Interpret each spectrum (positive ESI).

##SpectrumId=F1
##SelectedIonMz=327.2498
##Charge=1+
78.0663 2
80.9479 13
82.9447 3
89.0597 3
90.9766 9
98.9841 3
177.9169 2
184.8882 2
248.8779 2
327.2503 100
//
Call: The ion is C17H36NaO4+. Another ion of the same compound would help confirm this. Retention time: 542 s.

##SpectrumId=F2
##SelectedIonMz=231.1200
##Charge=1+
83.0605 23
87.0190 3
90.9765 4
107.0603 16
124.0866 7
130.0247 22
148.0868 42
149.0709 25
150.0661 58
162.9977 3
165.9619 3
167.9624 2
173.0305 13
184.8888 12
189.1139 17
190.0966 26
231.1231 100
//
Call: Unknown. Retention time: 546 s.

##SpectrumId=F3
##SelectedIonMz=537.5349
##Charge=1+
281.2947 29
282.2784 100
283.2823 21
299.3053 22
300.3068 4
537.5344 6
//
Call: [M+H]+ of C34H68N2O2; a weak lead is N-[2-(hexadecanoylamino)ethyl]hexadecanamide, CCCCCCCCCCCCCCCC(=O)NCCNC(=O)CCCCCCCCCCCCCCC or something close to it. Likely class: Fatty Acyls. Retention time: 548 s.
Structure candidates for C34H68N2O2 [M+H]+, most likely first: N-[2-(hexadecanoylamino)ethyl]hexadecanamide, CCCCCCCCCCCCCCCC(=O)NCCNC(=O)CCCCCCCCCCCCCCC: 0.49; not listed: 0.51
Fragment ions: m/z 281.2947 C18H37N2+; m/z 282.2784 C18H36NO+; m/z 299.3053 C18H39N2O+; m/z 537.5344 C34H69N2O2+ precursor

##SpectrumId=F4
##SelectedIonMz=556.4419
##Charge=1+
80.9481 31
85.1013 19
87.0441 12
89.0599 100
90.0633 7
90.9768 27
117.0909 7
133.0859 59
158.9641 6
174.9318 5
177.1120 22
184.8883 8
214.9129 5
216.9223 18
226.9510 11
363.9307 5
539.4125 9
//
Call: No confident match or formula. Retention time: 549 s.

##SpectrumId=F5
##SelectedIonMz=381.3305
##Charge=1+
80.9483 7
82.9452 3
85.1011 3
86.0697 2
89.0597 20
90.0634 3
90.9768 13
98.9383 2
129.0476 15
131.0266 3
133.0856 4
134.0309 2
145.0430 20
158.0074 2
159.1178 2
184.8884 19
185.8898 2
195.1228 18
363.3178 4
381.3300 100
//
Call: No annotation. Retention time: 550 s.

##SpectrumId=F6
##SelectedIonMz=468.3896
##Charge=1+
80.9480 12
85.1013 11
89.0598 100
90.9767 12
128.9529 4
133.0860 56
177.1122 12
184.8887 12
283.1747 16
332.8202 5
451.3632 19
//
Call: Ion C24H54NO7+, likely [M+NH4]+ of C24H50O7; structure open. Likely class: Organooxygen compounds. Retention time: 550 s.
Structure candidates for C24H50O7 [M+NH4]+, most likely first: Hexaethylene glycol monododecyl ether, CCCCCCCCCCCCOCCOCCOCCOCCOCCOCCO: 0.14; CCCCCCCCCCC(C)OCCOCCOCCOCCOCCOCCO (in silico): 0.10; CC(C)CC(C)CC(CC(C)C)OCCOCCOCCOCCOCCOCCO: 0.05; not listed: 0.71
Fragment ions: m/z 85.1013 C6H13+; m/z 283.1747 C12H27O7+ loss of C12H27N; m/z 451.3632 C24H51O7+ loss of NH3

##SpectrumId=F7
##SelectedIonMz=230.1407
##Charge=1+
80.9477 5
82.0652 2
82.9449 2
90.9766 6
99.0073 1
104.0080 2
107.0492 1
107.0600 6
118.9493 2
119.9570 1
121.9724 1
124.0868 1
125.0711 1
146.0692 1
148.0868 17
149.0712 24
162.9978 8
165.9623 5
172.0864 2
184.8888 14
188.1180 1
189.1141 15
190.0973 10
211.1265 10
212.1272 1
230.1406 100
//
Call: Best ion formula, uncertain: C12H16N5+. Retention time: 551 s.

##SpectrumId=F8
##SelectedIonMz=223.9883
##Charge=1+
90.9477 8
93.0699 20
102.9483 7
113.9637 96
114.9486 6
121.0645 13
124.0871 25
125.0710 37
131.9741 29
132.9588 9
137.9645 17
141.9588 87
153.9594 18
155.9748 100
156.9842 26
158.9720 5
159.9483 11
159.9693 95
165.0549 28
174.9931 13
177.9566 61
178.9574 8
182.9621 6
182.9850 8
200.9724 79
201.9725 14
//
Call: Likely inorganic or metal-containing ion. Retention time: 551 s.

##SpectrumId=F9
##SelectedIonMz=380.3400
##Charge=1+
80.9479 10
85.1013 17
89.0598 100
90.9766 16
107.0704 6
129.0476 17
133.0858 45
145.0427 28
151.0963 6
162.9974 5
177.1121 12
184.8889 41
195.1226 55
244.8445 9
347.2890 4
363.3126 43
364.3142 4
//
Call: Likely 3,6,9,12-Tetraoxatetracosan-1-ol, CCCCCCCCCCCCOCCOCCOCCOCCO or a close isomer (C20H42O5, [M+NH4]+). Likely class: Organooxygen compounds. Retention time: 552 s.
Structure candidates for C20H42O5 [M+NH4]+, most likely first: 3,6,9,12-Tetraoxatetracosan-1-ol, CCCCCCCCCCCCOCCOCCOCCOCCO: 0.40; not listed: 0.60
Fragment ions: m/z 85.1013 C6H13+; m/z 107.0704 C4H11O3+; m/z 151.0963 C6H15O4+; m/z 195.1226 C8H19O5+ loss of C12H27N; m/z 363.3126 C20H43O5+ loss of NH3

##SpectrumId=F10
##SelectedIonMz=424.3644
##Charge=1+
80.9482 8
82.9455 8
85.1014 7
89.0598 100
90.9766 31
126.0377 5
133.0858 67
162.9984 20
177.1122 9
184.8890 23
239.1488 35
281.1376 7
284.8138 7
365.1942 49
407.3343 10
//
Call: Likely Laureth-5, CCCCCCCCCCCCOCCOCCOCCOCCOCCO or a close isomer (C22H46O6, [M+NH4]+). Likely class: Organooxygen compounds. Retention time: 552 s.
Structure candidates for C22H46O6 [M+NH4]+, most likely first: Laureth-5, CCCCCCCCCCCCOCCOCCOCCOCCOCCO: 0.24; CCCCCCCCCCC(C)OCCOCCOCCOCCOCCO: 0.14; CCCCCCCCCC(CC)OCCOCCOCCOCCOCCO: 0.11; not listed: 0.51
Fragment ions: m/z 85.1014 C6H13+; m/z 239.1488 C10H23O6+ loss of C12H27N; m/z 407.3343 C22H47O6+ loss of NH3

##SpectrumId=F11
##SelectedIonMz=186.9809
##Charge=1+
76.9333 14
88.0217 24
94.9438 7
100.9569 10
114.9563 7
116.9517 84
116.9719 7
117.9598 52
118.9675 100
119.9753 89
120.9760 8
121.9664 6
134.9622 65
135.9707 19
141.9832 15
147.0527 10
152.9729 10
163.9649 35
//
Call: Likely inorganic or metal-containing ion. Retention time: 554 s.

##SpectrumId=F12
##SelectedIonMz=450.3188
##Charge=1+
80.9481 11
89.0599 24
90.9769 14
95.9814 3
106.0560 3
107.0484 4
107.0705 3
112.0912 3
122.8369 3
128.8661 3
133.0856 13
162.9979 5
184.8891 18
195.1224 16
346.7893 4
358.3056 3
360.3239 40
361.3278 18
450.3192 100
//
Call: Ion C24H45NNaO5+, likely [M+Na]+ of C24H45NO5; structure open. Retention time: 555 s.
Structure candidates for C24H45NO5 [M+Na]+, most likely first: 2-(icosanoylamino)butanedioic acid, CCCCCCCCCCCCCCCCCCCC(=O)NC(CC(=O)O)C(=O)O (in silico): 0.15; not listed: 0.85
Fragment ions: m/z 107.0484 C7H7O+; m/z 107.0705 C4H11O3+; m/z 195.1224 C8H19O5+; m/z 450.3192 C24H45NNaO5+ precursor

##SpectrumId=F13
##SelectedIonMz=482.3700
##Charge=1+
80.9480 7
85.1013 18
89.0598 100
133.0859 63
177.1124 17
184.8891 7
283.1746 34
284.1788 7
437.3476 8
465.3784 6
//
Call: Ion C24H52NO8+, likely [M+NH4]+ of C24H48O8; structure open. Likely class: Carboxylic acids and derivatives. Retention time: 555 s.
Fragment ions: m/z 85.1013 C6H13+; m/z 89.0598 C4H9O2+; m/z 133.0859 C6H13O3+; m/z 177.1124 C8H17O4+; m/z 283.1746 C12H27O7+ loss of C12H25NO; m/z 437.3476 C23H49O7+ loss of CH3NO

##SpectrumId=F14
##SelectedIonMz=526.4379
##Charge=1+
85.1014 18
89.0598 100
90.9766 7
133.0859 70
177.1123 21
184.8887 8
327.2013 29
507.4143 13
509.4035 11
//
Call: Unknown. Retention time: 556 s.

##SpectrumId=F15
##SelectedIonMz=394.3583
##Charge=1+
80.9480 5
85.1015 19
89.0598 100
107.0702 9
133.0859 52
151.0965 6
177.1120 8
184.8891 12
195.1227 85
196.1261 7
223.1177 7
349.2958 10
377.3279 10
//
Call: Not annotated. Retention time: 556 s.

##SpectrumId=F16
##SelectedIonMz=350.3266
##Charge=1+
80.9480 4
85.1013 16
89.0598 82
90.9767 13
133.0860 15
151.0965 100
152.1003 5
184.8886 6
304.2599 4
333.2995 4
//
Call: [M+NH4]+ of C19H40O4; a weak lead is 2-[2-(2-tridecoxyethoxy)ethoxy]ethanol, CCCCCCCCCCCCCOCCOCCOCCO or something close to it. Likely class: Organooxygen compounds. Retention time: 556 s.
Structure candidates for C19H40O4 [M+NH4]+, most likely first: 2-[2-(2-tridecoxyethoxy)ethoxy]ethanol, CCCCCCCCCCCCCOCCOCCOCCO: 0.31; 2-[2-(2-tridecan-2-yloxyethoxy)ethoxy]ethanol, CCCCCCCCCCCC(C)OCCOCCOCCO: 0.09; not listed: 0.60
Fragment ions: m/z 85.1013 C6H13+; m/z 151.0965 C6H15O4+ loss of C13H29N; m/z 333.2995 C19H41O4+ loss of NH3

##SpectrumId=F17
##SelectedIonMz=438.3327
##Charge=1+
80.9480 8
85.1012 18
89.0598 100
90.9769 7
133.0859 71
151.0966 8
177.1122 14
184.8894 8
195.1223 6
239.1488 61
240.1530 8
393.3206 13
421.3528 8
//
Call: Unassigned. Retention time: 557 s.

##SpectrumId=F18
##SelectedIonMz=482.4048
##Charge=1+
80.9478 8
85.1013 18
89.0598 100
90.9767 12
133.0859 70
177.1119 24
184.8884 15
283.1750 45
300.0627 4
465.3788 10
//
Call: Ion C25H56NO7+, likely [M+NH4]+ of C25H52O7; structure open. Likely class: Organooxygen compounds. Retention time: 557 s.
Structure candidates for C25H52O7 [M+NH4]+, most likely first: CCCCCCCCCCCCCOCCOCCOCCOCCOCCOCCO: 0.28; CCCCCCCCCCCC(C)OCCOCCOCCOCCOCCOCCO (in silico): 0.06; not listed: 0.66
Fragment ions: m/z 85.1013 C6H13+; m/z 283.1750 C12H27O7+ loss of C13H29N; m/z 465.3788 C25H53O7+ loss of NH3

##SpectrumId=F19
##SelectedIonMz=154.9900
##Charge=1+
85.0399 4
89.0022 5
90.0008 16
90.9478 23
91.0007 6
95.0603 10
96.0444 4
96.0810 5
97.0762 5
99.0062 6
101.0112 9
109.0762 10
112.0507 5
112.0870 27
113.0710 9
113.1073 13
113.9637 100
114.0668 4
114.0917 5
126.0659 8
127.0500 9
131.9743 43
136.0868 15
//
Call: Likely iron adduct ion: FeC4H7N2O+. Retention time: 558 s.

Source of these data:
Acquired on: Q Exactive
Run type: blank
Dataset: ONR MouseStudy
Keywords: Sleep Disruption
